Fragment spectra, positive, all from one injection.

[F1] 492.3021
87.044 <1.00> C4H7O2+
89.060 <0.28> C4H9O2+
113.060 <0.17> C6H9O2+
133.086 <0.16> C6H13O3+
131.070 <0.13> C6H11O3+
175.097 <0.05> C8H15O4+
73.029 <0.05> C3H5O2+
95.049 <0.05> C6H7O+
157.086 <0.05> C8H13O3+
177.112 <0.04>
Interpretation: Tentatively OCCOCCOCCOCCOCCOOCCOCCOCCOCCOCCO or a related isomer (C20H42O12, [M+NH4]+). Estimated probability 0.52. Elutes at 125 s.
Structure candidates for C20H42O12 [M+NH4]+, most likely first: 20% OCCOCCOCCOCCOCCOOCCOCCOCCOCCOCCO; 80% none of these

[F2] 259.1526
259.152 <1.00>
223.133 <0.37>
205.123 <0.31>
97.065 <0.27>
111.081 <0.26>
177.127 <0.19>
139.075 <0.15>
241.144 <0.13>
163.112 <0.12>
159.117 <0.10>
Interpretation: Fragments with one fitting formula: 159.117 C12H15+, 111.081 C7H11O+, 97.065 C6H9O+. No confident formula. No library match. Elutes at 126 s.

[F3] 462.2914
87.044 <1.00> C4H7O2+
89.060 <0.25> C4H9O2+
131.070 <0.14> C6H11O3+
113.060 <0.14> C6H9O2+
133.086 <0.12> C6H13O3+
219.123 <0.05> C10H19O5+
73.029 <0.05> C3H5O2+
175.097 <0.05> C8H15O4+
95.049 <0.04> C6H7O+
177.112 <0.04>
Interpretation: Likely formula C19H40O11 ([M+NH4]+, ion C19H44NO11+). Estimated probability 0.75. Elutes at 130 s.
Structure candidates for C19H40O11 [M+NH4]+, most likely first: 18% COC(O)COCCOCCOCCOCCOCCOCCOCCOCCO; 5% OCCOCCOCCOCCOCCOCCOCCOCCOCCOCO; 77% none of these

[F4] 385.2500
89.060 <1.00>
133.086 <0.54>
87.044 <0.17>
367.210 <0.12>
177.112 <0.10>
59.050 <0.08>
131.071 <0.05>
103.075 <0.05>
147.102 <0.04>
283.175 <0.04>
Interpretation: Fragments with one fitting formula: 133.086 C6H13O3+, 89.060 C4H9O2+, 87.044 C4H7O2+, 59.050 C3H7O+. No confident formula. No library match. Elutes at 131 s.

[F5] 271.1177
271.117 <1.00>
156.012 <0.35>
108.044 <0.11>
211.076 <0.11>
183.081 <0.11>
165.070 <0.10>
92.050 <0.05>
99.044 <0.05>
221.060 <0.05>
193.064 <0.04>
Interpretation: Ion formula C13H19O6+; adduct and structure open. This scan alone may not settle the call. Elutes at 135 s.

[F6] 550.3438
87.044 <1.00> C4H7O2+
89.060 <0.53> C4H9O2+
133.086 <0.28> C6H13O3+
113.060 <0.20> C6H9O2+
131.070 <0.12> C6H11O3+
177.112 <0.06> C8H17O4+
73.029 <0.06> C3H5O2+
95.049 <0.05> C6H7O+
90.063 <0.04>
175.097 <0.04> C8H15O4+
Interpretation: Likely formula C23H48O13 ([M+NH4]+, ion C23H52NO13+). Estimated probability 0.86. Elutes at 142 s.

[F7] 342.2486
181.050 <1.00>
89.060 <0.72> C4H9O2+
59.050 <0.69> C3H7O+
103.075 <0.41> C5H11O2+
133.086 <0.39> C6H13O3+
147.102 <0.23> C7H15O3+ loss of C8H21NO4
325.222 <0.17> C15H33O7+ loss of NH3
117.091 <0.11> C6H13O2+
161.117 <0.09> C8H17O3+ loss of C7H19NO4
191.128 <0.08>
Interpretation: Likely formula C15H32O7 ([M+NH4]+, ion C15H36NO7+). Likely class: Organooxygen compounds. Estimated probability 0.98. Elutes at 144 s.

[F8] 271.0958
271.096 <1.00> C16H15O4+ (precursor)
211.076 <0.56> C14H11O2+ loss of C2H4O2
183.081 <0.54> C13H11O+ loss of C3H4O3
165.070 <0.50> C13H9+ loss of C3H6O4
193.064 <0.20> C14H9O+ loss of C2H6O3
221.060 <0.18> C15H9O2+ loss of CH6O2
153.070 <0.15> C12H9+ loss of C4H6O4
119.049 <0.14> C8H7O+ loss of C8H8O3
155.086 <0.14> C12H11+ loss of C4H4O4
239.070 <0.11> C15H11O3+ loss of CH4O
Interpretation: Tentatively COc1cc(C=Cc2ccc(O)c(C=O)c2)ccc1O or a related isomer (C16H14O4, [M+H]+). Estimated probability 0.51. Elutes at 145 s.
Structure candidates for C16H14O4 [M+H]+, most likely first: 12% COc1cc(C=Cc2ccc(O)c(C=O)c2)ccc1O; 5% COc1cc(C=Cc2ccc(O)cc2)cc(C=O)c1O (in silico); 83% none of these

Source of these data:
Sample origin: Homo sapiens
Instrument: Q Exactive
Material: oral cavity
Clinical group: healthy
Extract: ethanol-water (9:1)
Method: C18 positive ESI, Q Exactive
Project: Amerindians UrbanizationGradient
